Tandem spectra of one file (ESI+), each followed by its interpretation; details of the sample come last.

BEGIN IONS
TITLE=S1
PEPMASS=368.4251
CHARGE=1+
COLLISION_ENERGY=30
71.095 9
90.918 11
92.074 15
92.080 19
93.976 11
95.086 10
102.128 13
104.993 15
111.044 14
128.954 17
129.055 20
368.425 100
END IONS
Ion formula probably C25H54N+. tR 8.1 min.

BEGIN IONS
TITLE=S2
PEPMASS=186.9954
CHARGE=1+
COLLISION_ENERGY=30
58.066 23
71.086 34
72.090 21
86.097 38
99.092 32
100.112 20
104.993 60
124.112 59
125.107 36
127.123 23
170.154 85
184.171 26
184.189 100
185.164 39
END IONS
No annotation. tR 8.1 min.

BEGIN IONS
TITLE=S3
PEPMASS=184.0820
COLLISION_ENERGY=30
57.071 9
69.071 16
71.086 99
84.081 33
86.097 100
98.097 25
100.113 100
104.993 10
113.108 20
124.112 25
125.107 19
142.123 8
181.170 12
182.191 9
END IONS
By mass alone: 113.108 C6H13N2+. The spectrum may be mixed. tR 8.1 min.

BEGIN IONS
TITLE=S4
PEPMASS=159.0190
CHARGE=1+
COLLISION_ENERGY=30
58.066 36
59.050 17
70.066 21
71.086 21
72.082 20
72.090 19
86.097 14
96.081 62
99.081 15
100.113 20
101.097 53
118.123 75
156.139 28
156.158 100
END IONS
Unknown. The spectrum may be mixed. tR 8.1 min.

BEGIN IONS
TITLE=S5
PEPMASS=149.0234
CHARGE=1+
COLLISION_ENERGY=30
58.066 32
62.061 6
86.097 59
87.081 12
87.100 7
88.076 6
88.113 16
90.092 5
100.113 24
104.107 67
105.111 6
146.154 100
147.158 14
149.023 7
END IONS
Unknown. tR 8.1 min.

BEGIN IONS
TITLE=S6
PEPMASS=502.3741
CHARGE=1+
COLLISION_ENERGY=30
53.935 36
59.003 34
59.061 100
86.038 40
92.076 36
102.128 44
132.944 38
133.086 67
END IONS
Ion formula probably C27H52NO7+. This scan alone may not settle the call. Much of the strong signal is not assigned to this ion. tR 8.1 min.

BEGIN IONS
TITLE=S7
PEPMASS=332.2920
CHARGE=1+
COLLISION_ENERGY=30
65.059 53
91.055 57 C7H7+
104.108 100 C5H14NO+
230.249 80 C14H32NO+
240.267 77
END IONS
A weak lead: FA 20:1 amide, C20H39NO, [M+Na]+. Another ion of the same compound would help confirm this. (p = 0.68) The spectrum may be mixed. tR 8.1 min.

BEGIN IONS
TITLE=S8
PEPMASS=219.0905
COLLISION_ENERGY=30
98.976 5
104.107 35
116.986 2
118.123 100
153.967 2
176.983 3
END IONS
By mass alone: 118.123 C6H16NO+, 104.107 C5H14NO+. Often a marker: 104.107 (choline); isomers are possible. The spectrum may be mixed. tR 8.2 min.

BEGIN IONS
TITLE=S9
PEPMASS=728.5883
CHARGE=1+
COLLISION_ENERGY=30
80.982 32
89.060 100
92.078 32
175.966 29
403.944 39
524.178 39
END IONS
Ion formula probably C38H82NO11+. This scan alone may not settle the call. Much of the strong signal is not assigned to this ion. tR 8.2 min.

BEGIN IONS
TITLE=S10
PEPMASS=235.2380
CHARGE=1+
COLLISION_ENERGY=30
76.076 3
118.123 100 C6H16NO+
119.126 7
132.138 11 C7H18NO+
END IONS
Ion formula probably C12H31N2O2+. This spectrum alone may not be enough to confirm it. (p = 0.67). tR 8.2 min.

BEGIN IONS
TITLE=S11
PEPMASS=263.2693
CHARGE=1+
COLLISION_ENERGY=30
72.081 3
90.092 3
98.976 3
116.986 2
118.123 4
132.138 100 C7H18NO+
133.142 8
146.154 17 C8H20NO+
END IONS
Likely formula C7H17NO ([2M+H]+, ion C14H35N2O2+). Class: Organonitrogen compounds. Another ion of the same compound would help confirm this. (p = 0.72). tR 8.2 min.

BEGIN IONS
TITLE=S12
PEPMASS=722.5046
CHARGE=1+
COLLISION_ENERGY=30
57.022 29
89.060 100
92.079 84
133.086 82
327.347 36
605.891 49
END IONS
Ion formula probably C37H72NO12+. This scan alone may not settle the call. tR 8.2 min.

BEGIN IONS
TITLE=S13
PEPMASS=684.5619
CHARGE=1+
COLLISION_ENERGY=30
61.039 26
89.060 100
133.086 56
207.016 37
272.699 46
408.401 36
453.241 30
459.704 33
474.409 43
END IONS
Likely formula C36H74O10 ([M+NH4]+, ion C36H78NO10+). tR 8.2 min.

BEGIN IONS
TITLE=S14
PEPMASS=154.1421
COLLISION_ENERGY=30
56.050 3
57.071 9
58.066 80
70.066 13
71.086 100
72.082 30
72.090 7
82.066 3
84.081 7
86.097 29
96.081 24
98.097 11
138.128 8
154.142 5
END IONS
Ion formula C9H17N2+; adduct and structure open. What was isolated is the M+1 isotope of that ion. (p = 0.97). tR 8.3 min.

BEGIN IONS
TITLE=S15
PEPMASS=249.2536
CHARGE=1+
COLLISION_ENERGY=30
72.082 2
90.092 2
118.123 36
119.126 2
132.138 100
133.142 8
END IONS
By mass alone: 132.138 C7H18NO+, 118.123 C6H16NO+. tR 8.3 min.

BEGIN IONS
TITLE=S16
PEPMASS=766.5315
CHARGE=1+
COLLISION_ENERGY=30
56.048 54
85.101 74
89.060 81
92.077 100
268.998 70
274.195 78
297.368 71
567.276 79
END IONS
Ion formula probably C39H76NO13+. This scan alone may not settle the call. Much of the strong signal is not assigned to this ion. tR 8.3 min.

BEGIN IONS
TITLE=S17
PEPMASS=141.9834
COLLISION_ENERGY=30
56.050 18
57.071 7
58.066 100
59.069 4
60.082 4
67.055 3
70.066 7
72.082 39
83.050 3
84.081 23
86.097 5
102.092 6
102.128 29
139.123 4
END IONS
Unknown. The spectrum may be mixed. tR 8.3 min.

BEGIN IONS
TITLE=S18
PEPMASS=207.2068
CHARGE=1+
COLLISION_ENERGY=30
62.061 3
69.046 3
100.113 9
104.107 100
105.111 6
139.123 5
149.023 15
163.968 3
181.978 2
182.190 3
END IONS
Possibly a dimer of the ion at 104.107. By mass alone: 104.107 C5H14NO+. Often a marker: 104.107 (choline); isomers are possible. tR 8.3 min.

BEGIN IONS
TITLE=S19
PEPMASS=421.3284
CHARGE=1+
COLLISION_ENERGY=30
57.071 21 C4H9+
59.061 18
61.962 16
67.893 20
71.078 17
89.888 16
168.882 17
171.138 100 C10H19O2+
421.328 34 precursor
END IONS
Likely formula C24H46O4 ([M+Na]+, ion C24H46NaO4+). Another ion of the same compound would help confirm this. (p = 0.72). tR 8.3 min.

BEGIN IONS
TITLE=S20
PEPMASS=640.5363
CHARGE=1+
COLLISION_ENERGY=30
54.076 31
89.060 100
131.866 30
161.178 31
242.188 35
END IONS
Likely formula C34H70O9 ([M+NH4]+, ion C34H74NO9+). This scan alone may not settle the call. (p = 0.76). tR 8.3 min.
Possible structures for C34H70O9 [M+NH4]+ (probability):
- CCCCCCCCCCCCCCCCCCOCCOCCOCCOCCOCCOCCOCCOCCO: 31%
- not listed: 69%

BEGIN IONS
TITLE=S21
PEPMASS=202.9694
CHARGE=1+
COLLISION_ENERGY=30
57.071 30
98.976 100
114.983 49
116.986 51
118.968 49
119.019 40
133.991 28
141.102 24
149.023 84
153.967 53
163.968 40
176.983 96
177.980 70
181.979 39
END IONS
Likely inorganic or metal-containing ion. (p = 0.80) The spectrum may be mixed. tR 8.3 min.

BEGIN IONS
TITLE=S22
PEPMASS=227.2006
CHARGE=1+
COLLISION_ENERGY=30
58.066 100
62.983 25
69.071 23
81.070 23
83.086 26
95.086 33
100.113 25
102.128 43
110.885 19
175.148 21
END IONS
Likely formula C14H26O2 ([M+H]+, ion C14H27O2+). Much of the strong signal is not assigned to this ion. The spectrum may be mixed. tR 8.3 min.

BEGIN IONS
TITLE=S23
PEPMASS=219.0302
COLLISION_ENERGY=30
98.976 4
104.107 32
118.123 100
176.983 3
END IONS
No confident match or formula. The spectrum may be mixed. tR 8.3 min.

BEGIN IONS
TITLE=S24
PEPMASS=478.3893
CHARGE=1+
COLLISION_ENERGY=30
52.957 3
53.956 4
59.061 7
88.113 100 C5H14N+
89.116 5
92.079 8
104.994 4
124.958 4
128.954 5
136.940 17
336.239 5
363.921 5
386.477 4
END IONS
Ion formula C29H52NO4+; adduct and structure open. This scan alone may not settle the call. (p = 0.95). tR 8.4 min.

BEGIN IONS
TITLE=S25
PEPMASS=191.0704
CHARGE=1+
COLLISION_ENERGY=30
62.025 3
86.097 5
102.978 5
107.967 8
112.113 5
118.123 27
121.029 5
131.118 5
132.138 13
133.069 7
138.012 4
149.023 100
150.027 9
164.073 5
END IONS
Neutral losses: C3H6 to 149.023. By mass alone: 121.029 C7H5O2+, 112.113 C7H14N+. tR 8.4 min.

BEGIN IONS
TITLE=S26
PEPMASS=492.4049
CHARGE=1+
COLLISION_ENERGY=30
59.061 16
92.078 14
102.128 100 C6H16N+
103.131 11
118.078 9
479.090 9
END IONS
Ion formula probably C30H54NO4+. (p = 0.65). tR 8.4 min.

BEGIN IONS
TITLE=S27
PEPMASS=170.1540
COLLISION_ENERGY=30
57.071 9 C4H9+
70.066 11 C4H8N+
71.086 59 C5H11+ loss of C5H9NO
72.082 55 C4H10N+ loss of C6H10O
83.086 23 C6H11+ loss of C4H9NO
84.081 20 C5H10N+ loss of C5H10O
86.097 67 C5H12N+ loss of C5H8O
89.072 11
100.113 56 C6H14N+ loss of C4H6O
110.097 21 C7H12N+ loss of C3H8O
111.092 48
123.117 57 C9H15+ loss of CH5NO
141.127 65 C9H17O+ loss of CH3N
170.154 100 precursor
END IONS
Likely formula C10H19NO ([M+H]+, ion C10H20NO+). (p = 0.84). tR 8.4 min.

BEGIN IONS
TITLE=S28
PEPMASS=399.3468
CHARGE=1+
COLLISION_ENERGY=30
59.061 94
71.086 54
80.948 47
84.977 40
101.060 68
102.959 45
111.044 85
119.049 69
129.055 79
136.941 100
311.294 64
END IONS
Likely formula C24H46O4 ([M+H]+, ion C24H47O4+). tR 8.4 min.

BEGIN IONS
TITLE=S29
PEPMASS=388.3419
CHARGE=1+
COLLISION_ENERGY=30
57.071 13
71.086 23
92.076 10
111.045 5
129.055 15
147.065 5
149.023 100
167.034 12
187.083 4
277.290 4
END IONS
Ion formula C22H46NO4+; adduct and structure open. tR 8.5 min.

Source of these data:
Species: Homo sapiens
Instrument: Thermo Q Exactive Orbitrap
Study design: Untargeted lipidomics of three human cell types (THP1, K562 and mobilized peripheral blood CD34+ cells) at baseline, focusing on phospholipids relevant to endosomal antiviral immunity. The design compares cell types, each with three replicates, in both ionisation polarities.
Strain: mobilized peripheral blood CD34+ cells
Material: cultured cells
Run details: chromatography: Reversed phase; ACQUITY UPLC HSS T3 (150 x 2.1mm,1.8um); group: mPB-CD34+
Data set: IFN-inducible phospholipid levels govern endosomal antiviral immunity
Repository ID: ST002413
